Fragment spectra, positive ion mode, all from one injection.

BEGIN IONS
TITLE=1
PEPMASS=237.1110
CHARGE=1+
89.0610 11
95.0506 10
105.0350 15
111.0821 15
121.1027 12
123.0807 33 C8H11O+
137.0972 10 C9H13O+
153.0910 100 C9H13O2+ loss of C4H4O2
154.0963 11
163.0774 15
177.0908 61 C11H13O2+ loss of C2H4O2
178.0964 5
179.1063 19 C11H15O2+ loss of C2H2O2
195.1015 42 C11H15O3+ loss of C2H2O
196.1069 5
197.0510 9
213.9260 14
237.1102 31 C13H17O4+ precursor
END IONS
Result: Tentative composition C13H17O4+. This spectrum alone may not be enough to confirm it. RT = 3.2 min

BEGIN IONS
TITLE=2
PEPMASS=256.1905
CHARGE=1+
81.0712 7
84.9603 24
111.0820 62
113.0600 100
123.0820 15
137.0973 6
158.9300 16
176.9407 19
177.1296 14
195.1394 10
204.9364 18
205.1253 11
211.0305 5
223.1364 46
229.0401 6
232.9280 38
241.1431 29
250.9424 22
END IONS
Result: C14H26NO3+; most likely C14H22O3 as [M+NH4]+. No structure assigned. Some main peaks are unassigned, so the spectrum may be mixed. RT = 3.2 min

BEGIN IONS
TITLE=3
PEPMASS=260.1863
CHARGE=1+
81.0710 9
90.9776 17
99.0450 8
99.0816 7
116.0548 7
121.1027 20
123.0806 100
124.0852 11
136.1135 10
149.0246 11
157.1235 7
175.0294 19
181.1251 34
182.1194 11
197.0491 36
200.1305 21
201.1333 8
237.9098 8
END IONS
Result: Tentative composition C13H26NO4+. A better scan would help confirm this. Some main peaks are unassigned, so the spectrum may be mixed. RT = 3.2 min

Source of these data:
Organism or sample type: Homo sapiens
Acquired on: Q Exactive
Preparation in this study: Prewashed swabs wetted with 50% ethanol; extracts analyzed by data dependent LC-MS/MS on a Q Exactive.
Material: skin and surface swab
Extract: 50% ethanol swab
Study: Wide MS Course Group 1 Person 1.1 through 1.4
